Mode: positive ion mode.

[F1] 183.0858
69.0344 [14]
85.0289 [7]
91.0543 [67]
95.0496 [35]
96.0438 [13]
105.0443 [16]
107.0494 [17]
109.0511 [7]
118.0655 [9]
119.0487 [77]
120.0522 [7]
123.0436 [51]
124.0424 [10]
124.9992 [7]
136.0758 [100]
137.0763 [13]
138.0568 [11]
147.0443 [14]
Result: Ion formula C6H15O6+; adduct and structure open. Some main peaks are unassigned, so the spectrum may be mixed. Retention 0.3 min.

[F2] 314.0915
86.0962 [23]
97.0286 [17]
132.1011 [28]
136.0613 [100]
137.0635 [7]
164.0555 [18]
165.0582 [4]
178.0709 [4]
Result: C11H16N5O4S+; most likely C11H15N5O4S as [M+H]+. No structure assigned. Confidence 0.82. Retention 0.4 min.
Ranked candidates for C11H15N5O4S [M+H]+: 5'-Deoxy-5'-(methylsulfinyl)adenosine, C[S+]([O-])CC1OC(n2cnc3c(N)ncnc32)C(O)C1O: 0.26; something else: 0.74

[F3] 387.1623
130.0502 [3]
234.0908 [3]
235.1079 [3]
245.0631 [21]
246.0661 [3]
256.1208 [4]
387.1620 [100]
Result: Tentative composition C16H28NaO9+. This scan alone may not settle the call. Confidence 0.73. Retention 0.6 min.

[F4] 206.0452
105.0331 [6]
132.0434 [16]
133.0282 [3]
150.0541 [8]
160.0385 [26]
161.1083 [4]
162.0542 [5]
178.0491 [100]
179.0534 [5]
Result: Neutral losses: CO to 178.0491, CH2O2 to 160.0385, C2H2O3 to 132.0434. [M+H]+ of C10H7NO4; best candidate, uncertain: xanthurenic acid, O=C(O)c1cc(O)c2cccc(O)c2n1. Confidence 0.66. Retention 0.7 min.
Ranked candidates for C10H7NO4 [M+H]+: xanthurenic acid, O=C(O)c1cc(O)c2cccc(O)c2n1: 0.66; 6-hydroxykynurenic acid, O=C(O)c1cc(=O)c2cc(O)ccc2[nH]1: 0.04; something else: 0.30

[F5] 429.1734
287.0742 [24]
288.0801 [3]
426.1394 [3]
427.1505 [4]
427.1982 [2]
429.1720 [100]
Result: Ranked ion formulas (unconfirmed): C18H30NaO10+ (57% of fragment height). Retention 2.9 min.

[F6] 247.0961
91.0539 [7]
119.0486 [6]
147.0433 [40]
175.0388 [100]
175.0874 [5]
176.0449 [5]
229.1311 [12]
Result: C14H15O4+; most likely C14H14O4 as [M+H]+. No structure assigned. Confidence 0.93. Retention 3.2 min.
Ranked candidates for C14H14O4 [M+H]+: CC1(C)Oc2ccc3ccc(=O)oc3c2CC1O: 0.08; CC1(CO)CCc2c(ccc3ccc(=O)oc23)O1: 0.05; something else: 0.87

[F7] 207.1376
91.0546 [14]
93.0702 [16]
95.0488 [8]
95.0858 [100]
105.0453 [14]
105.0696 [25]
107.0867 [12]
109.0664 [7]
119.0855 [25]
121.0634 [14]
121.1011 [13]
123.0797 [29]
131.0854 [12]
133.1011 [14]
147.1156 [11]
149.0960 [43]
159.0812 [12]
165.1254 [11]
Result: Neutral losses: C2H4O2 to 147.1156. C13H19O2+; most likely C13H18O2 as [M+H]+. No structure assigned. Confidence 0.82. Retention 3.2 min.
Ranked candidates for C13H18O2 [M+H]+: 4-Oxo-b-ionone, CC(=O)C=CC1=C(C)C(=O)CCC1(C)C: 0.06; 3,5,5-trimethyl-4-[(E)-3-oxobut-1-enyl]cyclohex-3-en-1-one, CC(=O)C=CC1=C(C)CC(=O)CC1(C)C: 0.04; something else: 0.90

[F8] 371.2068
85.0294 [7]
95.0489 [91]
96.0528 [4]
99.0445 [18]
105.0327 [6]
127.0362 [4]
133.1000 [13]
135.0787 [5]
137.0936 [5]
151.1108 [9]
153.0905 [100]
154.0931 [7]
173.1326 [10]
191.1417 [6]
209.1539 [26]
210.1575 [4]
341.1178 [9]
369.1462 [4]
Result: Neutral losses: C6H10O5 to 209.1539. C19H31O7+; most likely C19H30O7 as [M+H]+. No structure assigned. Confidence 0.84. Retention 3.2 min.

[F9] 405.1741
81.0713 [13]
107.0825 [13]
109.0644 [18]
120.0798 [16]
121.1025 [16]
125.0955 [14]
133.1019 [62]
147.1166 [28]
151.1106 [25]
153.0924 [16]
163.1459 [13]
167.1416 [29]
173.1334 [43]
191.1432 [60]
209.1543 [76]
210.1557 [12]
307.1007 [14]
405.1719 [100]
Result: Fragments with one fitting formula: 147.1166 C11H15+, 120.0798 C8H10N+. Retention 3.3 min.

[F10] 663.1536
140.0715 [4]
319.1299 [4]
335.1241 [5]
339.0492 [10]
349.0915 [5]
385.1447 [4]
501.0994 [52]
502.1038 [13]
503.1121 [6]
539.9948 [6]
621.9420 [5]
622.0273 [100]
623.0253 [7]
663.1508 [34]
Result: Neutral losses: C6H10O5 to 501.0994. Ion formula C28H32NaO17+; adduct and structure open. Some main peaks are unassigned, so the spectrum may be mixed. Retention 3.4 min.

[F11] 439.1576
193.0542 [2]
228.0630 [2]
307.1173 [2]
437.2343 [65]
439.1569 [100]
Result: Tentative composition C19H28NaO10+. Retention 3.5 min.

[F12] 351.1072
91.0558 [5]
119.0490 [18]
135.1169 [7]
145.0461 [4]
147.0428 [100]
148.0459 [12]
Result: Tentative composition C17H19O8+. Another ion of the same compound would help confirm this. Confidence 0.61. Retention 3.6 min.

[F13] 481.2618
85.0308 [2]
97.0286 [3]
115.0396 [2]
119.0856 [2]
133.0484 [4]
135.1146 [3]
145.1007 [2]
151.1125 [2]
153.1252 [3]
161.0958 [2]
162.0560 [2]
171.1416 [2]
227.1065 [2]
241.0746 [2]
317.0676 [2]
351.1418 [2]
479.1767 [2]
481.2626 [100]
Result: [M+Na]+ of C20H42O11, probably decaethylene glycol, OCCOCCOCCOCCOCCOCCOCCOCCOCCOCCO. Another ion of the same compound would help confirm this. Confidence 0.71. Retention 3.6 min.

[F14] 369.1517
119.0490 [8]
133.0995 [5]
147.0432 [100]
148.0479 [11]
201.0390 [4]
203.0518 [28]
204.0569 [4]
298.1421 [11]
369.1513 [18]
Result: Ranked ion formulas (unconfirmed): C16H26NaO8+ (76% of fragment height). Retention 3.7 min.

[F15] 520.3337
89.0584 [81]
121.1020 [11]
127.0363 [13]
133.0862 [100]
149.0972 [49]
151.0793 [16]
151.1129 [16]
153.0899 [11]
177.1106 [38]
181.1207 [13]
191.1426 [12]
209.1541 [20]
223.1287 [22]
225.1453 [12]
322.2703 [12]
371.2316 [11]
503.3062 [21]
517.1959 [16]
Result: Neutral losses: NH3 to 503.3062. [M+NH4]+ of C22H46O12, probably undecaethylene glycol, OCCOCCOCCOCCOCCOCCOCCOCCOCCOCCOCCO. Retention 3.7 min.

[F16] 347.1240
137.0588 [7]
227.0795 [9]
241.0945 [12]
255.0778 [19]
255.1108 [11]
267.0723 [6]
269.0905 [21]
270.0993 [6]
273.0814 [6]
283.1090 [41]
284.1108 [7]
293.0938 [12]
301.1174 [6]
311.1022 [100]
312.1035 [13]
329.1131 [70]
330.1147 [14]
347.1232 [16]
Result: Neutral losses: H2O to 329.1131, 2 H2O to 311.1022. C17H19N2O6+; most likely C17H18N2O6 as [M+H]+. No structure assigned. Confidence 0.86. Retention 3.9 min.
Ranked candidates for C17H18N2O6 [M+H]+: O=Cc1cc(CCC(=O)O)c(Cc2[nH]c(C=O)cc2CCC(=O)O)[nH]1: 0.20; something else: 0.80

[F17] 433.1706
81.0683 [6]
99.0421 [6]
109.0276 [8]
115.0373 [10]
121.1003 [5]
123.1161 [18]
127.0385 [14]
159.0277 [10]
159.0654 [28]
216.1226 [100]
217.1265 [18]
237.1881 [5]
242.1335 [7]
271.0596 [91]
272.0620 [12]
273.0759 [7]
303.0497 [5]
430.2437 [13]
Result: Fragments with one fitting formula: 123.1161 C9H15+, 121.1003 C9H13+. Retention 3.9 min.

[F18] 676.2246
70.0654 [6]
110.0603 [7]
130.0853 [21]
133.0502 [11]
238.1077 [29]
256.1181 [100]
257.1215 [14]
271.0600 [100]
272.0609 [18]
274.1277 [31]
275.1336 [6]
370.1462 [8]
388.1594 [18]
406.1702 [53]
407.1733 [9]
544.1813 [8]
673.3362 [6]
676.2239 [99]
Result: Fragments with one fitting formula: 110.0603 C6H8NO+, 70.0654 C4H8N+. Ranked ion formulas (unconfirmed): C32H38NO15+ (90% of fragment height). Retention 4.0 min.

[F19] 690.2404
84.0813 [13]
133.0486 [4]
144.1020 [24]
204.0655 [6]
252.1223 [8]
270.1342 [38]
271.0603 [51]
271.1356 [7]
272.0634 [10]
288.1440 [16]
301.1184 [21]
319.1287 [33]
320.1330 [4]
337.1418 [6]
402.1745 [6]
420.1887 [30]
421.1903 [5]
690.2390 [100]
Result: C33H40NO15+; most likely C33H39NO15 as [M+H]+. No structure assigned. Confidence 0.75. Retention 4.1 min.

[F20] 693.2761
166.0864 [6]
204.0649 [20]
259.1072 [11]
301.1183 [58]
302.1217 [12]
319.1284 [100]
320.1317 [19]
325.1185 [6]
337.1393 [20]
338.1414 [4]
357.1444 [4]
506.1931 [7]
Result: C35H41N4O11+; most likely C35H40N4O11 as [M+H]+. No structure assigned. Class: Tetrapyrroles and derivatives. Confidence 0.73. Retention 4.1 min.
Ranked candidates for C35H40N4O11 [M+H]+: COC(=O)C1C(=O)c2c([nH]c(Cc3[nH]c(C=O)c(C)c3CCO)c2C)C1c1[nH]c(C=C2NC(=O)C(C(O)CO)=C2CO)c(C)c1CCC(=O)O (in silico): 0.11; something else: 0.89

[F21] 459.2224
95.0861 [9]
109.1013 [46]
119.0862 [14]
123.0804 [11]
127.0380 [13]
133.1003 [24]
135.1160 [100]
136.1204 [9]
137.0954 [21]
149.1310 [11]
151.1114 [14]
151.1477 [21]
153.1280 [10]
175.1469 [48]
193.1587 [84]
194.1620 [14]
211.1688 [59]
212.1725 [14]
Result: Neutral losses: C12H20O10 to 135.1160. [M+H]+ of C22H34O10; a weak lead is CC1=CC(=O)CC(C)(C)C1CCC(C)OC1OC(COC(=O)CC(=O)O)C(O)C(O)C1O or something close to it. Confidence 0.68. Retention 4.3 min.
Ranked candidates for C22H34O10 [M+H]+: CC1=CC(=O)CC(C)(C)C1CCC(C)OC1OC(COC(=O)CC(=O)O)C(O)C(O)C1O: 0.68; something else: 0.32

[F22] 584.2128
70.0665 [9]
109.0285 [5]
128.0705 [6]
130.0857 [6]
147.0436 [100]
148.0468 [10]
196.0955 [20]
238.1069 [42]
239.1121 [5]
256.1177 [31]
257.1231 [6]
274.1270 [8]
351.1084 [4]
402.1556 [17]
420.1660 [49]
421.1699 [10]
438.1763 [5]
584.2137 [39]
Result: C30H34NO11+; most likely C30H33NO11 as [M+H]+. No structure assigned. Confidence 0.76. Retention 4.3 min.

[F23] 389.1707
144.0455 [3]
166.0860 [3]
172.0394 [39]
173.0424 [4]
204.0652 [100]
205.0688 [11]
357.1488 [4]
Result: C20H25N2O6+; most likely C20H24N2O6 as [M+H]+. No structure assigned. Confidence 0.73. Retention 4.3 min.

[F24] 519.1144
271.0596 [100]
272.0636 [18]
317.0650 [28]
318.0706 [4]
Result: Likely O=C(O)CC(=O)OCC1OC(Oc2cc(O)c3c(=O)cc(-c4ccc(O)cc4)oc3c2)C(O)C(O)C1O or a close isomer (C24H22O13, [M+H]+). Confidence 0.81. Retention 4.4 min.

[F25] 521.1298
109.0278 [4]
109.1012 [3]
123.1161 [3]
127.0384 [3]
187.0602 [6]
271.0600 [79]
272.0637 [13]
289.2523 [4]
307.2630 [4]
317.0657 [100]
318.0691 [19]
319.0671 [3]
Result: C24H25O13+; most likely C24H24O13 as [M+H]+. No structure assigned. Confidence 0.71. Retention 4.4 min.

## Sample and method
Source given for the study: food metagenome
Mass spectrometer: maXis
Preparation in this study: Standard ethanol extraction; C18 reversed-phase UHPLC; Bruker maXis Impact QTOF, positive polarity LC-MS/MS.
Extract: ethanol
Material: dried parsley
Method: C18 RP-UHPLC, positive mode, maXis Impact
Project: GFOP - Food - Plate20 fruit/veg
Keywords: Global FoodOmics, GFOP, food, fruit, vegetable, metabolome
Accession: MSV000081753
